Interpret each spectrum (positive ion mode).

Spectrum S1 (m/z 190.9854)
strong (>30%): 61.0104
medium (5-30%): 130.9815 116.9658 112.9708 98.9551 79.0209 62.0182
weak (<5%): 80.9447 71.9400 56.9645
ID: Likely inorganic or metal-containing ion. Estimated probability 0.80. tR 55 s.

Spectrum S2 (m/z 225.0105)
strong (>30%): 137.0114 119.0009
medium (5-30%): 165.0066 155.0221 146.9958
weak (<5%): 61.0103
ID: Reads as calcium adduct ion (CaC5H13O5S+). Estimated probability 0.54. tR 53 s.

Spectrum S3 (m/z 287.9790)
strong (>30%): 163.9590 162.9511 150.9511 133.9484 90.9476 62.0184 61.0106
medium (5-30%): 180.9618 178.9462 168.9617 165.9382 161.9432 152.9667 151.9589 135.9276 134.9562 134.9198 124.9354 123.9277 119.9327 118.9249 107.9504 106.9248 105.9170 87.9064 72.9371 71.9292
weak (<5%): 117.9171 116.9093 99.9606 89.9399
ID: Likely inorganic or metal-containing ion. Estimated probability 0.80. tR 52 s.

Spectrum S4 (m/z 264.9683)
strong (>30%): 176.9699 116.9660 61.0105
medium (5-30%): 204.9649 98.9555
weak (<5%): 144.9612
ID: Likely inorganic or metal-containing ion. Estimated probability 0.80. tR 57 s.

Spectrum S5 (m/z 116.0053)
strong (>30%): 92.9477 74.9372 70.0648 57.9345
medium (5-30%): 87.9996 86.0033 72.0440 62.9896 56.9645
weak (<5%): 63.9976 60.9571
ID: Likely inorganic or metal-containing ion. Estimated probability 0.80. tR 53 s.

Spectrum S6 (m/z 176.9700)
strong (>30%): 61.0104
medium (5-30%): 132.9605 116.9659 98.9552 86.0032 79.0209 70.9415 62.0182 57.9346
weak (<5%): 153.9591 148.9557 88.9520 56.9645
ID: Likely inorganic or metal-containing ion. Estimated probability 0.80. tR 56 s.

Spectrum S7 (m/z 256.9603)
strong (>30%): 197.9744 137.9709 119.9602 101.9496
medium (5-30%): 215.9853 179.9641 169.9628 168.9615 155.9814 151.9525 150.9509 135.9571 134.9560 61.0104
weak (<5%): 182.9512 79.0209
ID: Likely inorganic or metal-containing ion. Estimated probability 0.80. tR 55 s.

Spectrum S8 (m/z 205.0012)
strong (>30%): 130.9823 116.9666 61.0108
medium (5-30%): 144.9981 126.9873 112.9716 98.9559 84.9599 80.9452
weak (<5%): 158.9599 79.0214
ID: Likely inorganic or metal-containing ion. Estimated probability 0.80. tR 57 s.

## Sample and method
Sample: run type: blank; method: Orbitrap ID-X, LC-MS/MS
Study: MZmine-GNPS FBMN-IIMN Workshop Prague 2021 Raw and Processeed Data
